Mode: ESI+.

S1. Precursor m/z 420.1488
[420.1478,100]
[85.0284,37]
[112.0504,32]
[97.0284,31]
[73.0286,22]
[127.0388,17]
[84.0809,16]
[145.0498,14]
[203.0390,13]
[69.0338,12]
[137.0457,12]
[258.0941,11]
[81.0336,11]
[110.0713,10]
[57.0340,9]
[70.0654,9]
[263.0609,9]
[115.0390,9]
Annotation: Low-mass fragments fit 115.0390 C5H7O3+, 85.0284 C4H5O2+, 84.0809 C5H10N+, 73.0286 C3H5O2+, 70.0654 C4H8N+, 57.0340 C3H5O+. Often a marker: 84.0809 (lysine or pipecolate immonium), 70.0654 (proline immonium); isomers are possible. Formula: undetermined. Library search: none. Eluted at 0.3 min.

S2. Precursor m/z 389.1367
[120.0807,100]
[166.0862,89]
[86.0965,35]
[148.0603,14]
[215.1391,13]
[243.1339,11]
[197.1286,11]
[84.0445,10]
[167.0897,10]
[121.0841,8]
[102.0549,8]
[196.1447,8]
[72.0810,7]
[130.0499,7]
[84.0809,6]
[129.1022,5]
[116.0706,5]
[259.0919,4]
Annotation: Low-mass fragments fit 130.0499 C5H8NO3+, 120.0807 C8H10N+, 102.0549 C4H8NO2+, 86.0965 C5H12N+, 84.0809 C5H10N+, 84.0445 C4H6NO+, 72.0810 C4H10N+. Often a marker: 120.0807 (phenylalanine immonium), 86.0965 (leucine or isoleucine immonium); isomers are possible. Formula candidates: C16H25N2O7S+, score 0.18. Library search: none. Eluted at 0.6 min.

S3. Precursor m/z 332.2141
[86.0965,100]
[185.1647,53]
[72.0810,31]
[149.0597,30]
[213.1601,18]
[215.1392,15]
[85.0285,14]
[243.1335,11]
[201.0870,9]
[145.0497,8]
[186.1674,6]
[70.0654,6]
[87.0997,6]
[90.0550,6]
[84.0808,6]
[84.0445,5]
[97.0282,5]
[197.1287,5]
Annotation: Low-mass fragments fit 90.0550 C3H8NO2+, 86.0965 C5H12N+, 85.0285 C4H5O2+, 84.0808 C5H10N+, 84.0445 C4H6NO+, 72.0810 C4H10N+, 70.0654 C4H8N+. Often a marker: 86.0965 (leucine or isoleucine immonium); isomers are possible. Formula: undetermined. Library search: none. Eluted at 0.7 min.

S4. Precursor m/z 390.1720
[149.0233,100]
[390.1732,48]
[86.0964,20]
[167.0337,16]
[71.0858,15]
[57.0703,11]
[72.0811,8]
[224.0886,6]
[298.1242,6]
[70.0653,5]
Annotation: Ion C17H28NO9+, likely [M+NH4]+ of C17H24O9; structure open. Eluted at 0.7 min.
Peak assignments: m/z 390.1732 precursor; m/z 167.0337 C8H7O4+; m/z 149.0233 C8H5O3+; m/z 71.0858 C5H11+; m/z 57.0703 C4H9+

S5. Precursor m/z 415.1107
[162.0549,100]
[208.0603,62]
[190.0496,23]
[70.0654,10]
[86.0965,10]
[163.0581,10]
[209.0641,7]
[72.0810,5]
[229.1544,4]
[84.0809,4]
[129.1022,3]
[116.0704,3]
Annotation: Best ion formula, uncertain: C20H19N2O8+. Eluted at 1.6 min.
Peak assignments: m/z 208.0603 C10H10NO4+; m/z 190.0496 C10H8NO3+; m/z 162.0549 C9H8NO2+; m/z 84.0809 C5H10N+; m/z 72.0810 C4H10N+; m/z 70.0654 C4H8N+

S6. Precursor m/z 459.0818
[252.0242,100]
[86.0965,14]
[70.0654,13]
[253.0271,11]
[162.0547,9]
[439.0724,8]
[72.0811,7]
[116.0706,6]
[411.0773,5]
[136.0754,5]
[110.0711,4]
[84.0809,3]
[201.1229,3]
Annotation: Low-mass fragments fit 116.0706 C5H10NO2+, 86.0965 C5H12N+, 72.0811 C4H10N+, 70.0654 C4H8N+. Formula: undetermined. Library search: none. Eluted at 1.6 min.

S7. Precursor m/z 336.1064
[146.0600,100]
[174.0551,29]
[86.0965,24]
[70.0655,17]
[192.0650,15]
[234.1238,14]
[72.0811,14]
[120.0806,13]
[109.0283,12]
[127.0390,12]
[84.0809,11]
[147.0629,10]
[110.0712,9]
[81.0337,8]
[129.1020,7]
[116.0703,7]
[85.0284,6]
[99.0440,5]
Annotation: Best ion formula, uncertain: C16H18NO7+. Eluted at 1.7 min.
Peak assignments: m/z 234.1238 C14H18O3+•; m/z 192.0650 C10H10NO3+ (loss of C6H8O4); m/z 174.0551 C10H8NO2+ (loss of C6H10O5); m/z 146.0600 C9H8NO+ (loss of C7H10O6); m/z 127.0390 C6H7O3+; m/z 120.0806 C8H10N+; m/z 116.0703 C5H10NO2+; m/z 109.0283 C6H5O2+; m/z 99.0440 C5H7O2+; m/z 86.0965 C5H12N+; m/z 85.0284 C4H5O2+; m/z 84.0809 C5H10N+; m/z 81.0337 C5H5O+; m/z 72.0811 C4H10N+; m/z 70.0655 C4H8N+

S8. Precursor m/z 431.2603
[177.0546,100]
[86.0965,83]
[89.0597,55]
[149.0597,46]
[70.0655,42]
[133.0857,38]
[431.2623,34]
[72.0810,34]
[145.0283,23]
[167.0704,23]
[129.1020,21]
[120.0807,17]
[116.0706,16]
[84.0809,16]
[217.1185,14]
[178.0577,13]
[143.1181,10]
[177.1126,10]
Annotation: Low-mass fragments fit 120.0807 C8H10N+, 116.0706 C5H10NO2+, 89.0597 C4H9O2+, 86.0965 C5H12N+, 84.0809 C5H10N+, 72.0810 C4H10N+, 70.0655 C4H8N+. Often a marker: 120.0807 (phenylalanine immonium), 89.0597 (polyethylene glycol unit), 86.0965 (leucine or isoleucine immonium); isomers are possible. Formula: undetermined. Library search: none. Eluted at 2.1 min.

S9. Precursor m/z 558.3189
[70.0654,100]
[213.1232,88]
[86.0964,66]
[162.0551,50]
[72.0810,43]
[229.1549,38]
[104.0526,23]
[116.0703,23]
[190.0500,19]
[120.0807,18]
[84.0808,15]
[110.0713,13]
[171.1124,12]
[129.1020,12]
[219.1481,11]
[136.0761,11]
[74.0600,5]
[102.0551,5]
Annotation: Low-mass fragments fit 136.0761 C8H10NO+, 120.0807 C8H10N+, 116.0703 C5H10NO2+, 86.0964 C5H12N+, 84.0808 C5H10N+, 74.0600 C3H8NO+, 72.0810 C4H10N+, 70.0654 C4H8N+. Often a marker: 120.0807 (phenylalanine immonium), 86.0964 (leucine or isoleucine immonium), 84.0808 (lysine or pipecolate immonium); isomers are possible. Formula: undetermined. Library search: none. Eluted at 2.4 min.

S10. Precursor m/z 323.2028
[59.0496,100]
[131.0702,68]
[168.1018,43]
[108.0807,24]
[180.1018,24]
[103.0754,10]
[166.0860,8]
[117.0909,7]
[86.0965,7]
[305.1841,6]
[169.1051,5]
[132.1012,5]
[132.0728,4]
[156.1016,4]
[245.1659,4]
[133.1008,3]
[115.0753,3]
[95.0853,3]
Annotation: Low-mass fragments fit 108.0807 C7H10N+, 86.0965 C5H12N+, 59.0496 C3H7O+. Formula: undetermined. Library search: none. Eluted at 2.9 min.

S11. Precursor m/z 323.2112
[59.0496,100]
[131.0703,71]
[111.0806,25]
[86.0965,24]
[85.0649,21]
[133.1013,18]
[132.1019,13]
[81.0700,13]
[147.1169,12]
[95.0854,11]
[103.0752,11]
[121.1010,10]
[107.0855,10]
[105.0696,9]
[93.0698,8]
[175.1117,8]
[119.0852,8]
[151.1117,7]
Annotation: Low-mass fragments fit 147.1169 C11H15+, 133.1013 C10H13+, 121.1010 C9H13+, 119.0852 C9H11+, 107.0855 C8H11+, 105.0696 C8H9+, 95.0854 C7H11+, 93.0698 C7H9+, 86.0965 C5H12N+, 81.0700 C6H9+, 59.0496 C3H7O+. Often a marker: 86.0965 (leucine or isoleucine immonium); isomers are possible. Formula: undetermined. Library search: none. Eluted at 3.0 min.

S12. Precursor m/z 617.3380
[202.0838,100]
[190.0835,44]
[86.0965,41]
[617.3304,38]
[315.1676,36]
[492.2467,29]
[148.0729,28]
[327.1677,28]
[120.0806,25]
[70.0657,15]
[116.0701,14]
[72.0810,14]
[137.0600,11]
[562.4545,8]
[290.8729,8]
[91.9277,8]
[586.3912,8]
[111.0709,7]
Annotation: Low-mass fragments fit 120.0806 C8H10N+, 116.0701 C5H10NO2+, 86.0965 C5H12N+, 72.0810 C4H10N+, 70.0657 C4H8N+. Often a marker: 120.0806 (phenylalanine immonium), 86.0965 (leucine or isoleucine immonium), 70.0657 (proline immonium); isomers are possible. Formula: undetermined. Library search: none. Eluted at 3.3 min.

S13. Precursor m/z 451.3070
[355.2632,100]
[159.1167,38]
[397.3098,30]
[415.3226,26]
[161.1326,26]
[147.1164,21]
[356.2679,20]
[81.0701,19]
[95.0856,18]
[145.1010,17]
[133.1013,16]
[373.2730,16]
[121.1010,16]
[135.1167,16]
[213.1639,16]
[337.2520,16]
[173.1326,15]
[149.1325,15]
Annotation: Ion C26H43O6+, likely [M+H]+ of C26H42O6; structure open. This scan alone may not settle the call. Eluted at 4.4 min.
Peak assignments: m/z 373.2730 C24H37O3+ (loss of C2H6O3); m/z 355.2632 C24H35O2+ (loss of C2H8O4); m/z 337.2520 C24H33O+ (loss of C2H10O5); m/z 213.1639 C16H21+; m/z 173.1326 C13H17+; m/z 161.1326 C12H17+; m/z 159.1167 C12H15+; m/z 149.1325 C11H17+; m/z 147.1164 C11H15+; m/z 145.1010 C11H13+; m/z 135.1167 C10H15+; m/z 133.1013 C10H13+; m/z 121.1010 C9H13+; m/z 95.0856 C7H11+; m/z 81.0701 C6H9+

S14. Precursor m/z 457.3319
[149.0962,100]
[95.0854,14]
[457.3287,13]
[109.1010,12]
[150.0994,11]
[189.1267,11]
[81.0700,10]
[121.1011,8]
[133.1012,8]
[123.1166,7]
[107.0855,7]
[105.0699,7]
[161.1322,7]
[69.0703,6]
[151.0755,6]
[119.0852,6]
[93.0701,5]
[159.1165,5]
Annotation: Composition C29H45O4+; not identified further. This scan alone may not settle the call. Eluted at 4.9 min.
Peak assignments: m/z 457.3287 precursor; m/z 189.1267 C13H17O+; m/z 161.1322 C12H17+; m/z 159.1165 C12H15+; m/z 151.0755 C9H11O2+; m/z 149.0962 C10H13O+; m/z 133.1012 C10H13+; m/z 123.1166 C9H15+; m/z 121.1011 C9H13+; m/z 119.0852 C9H11+; m/z 109.1010 C8H13+; m/z 107.0855 C8H11+; m/z 105.0699 C8H9+; m/z 95.0854 C7H11+; m/z 93.0701 C7H9+; m/z 81.0700 C6H9+; m/z 69.0703 C5H9+

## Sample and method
Species: Mus musculus
Instrument: Q Exactive
Preparation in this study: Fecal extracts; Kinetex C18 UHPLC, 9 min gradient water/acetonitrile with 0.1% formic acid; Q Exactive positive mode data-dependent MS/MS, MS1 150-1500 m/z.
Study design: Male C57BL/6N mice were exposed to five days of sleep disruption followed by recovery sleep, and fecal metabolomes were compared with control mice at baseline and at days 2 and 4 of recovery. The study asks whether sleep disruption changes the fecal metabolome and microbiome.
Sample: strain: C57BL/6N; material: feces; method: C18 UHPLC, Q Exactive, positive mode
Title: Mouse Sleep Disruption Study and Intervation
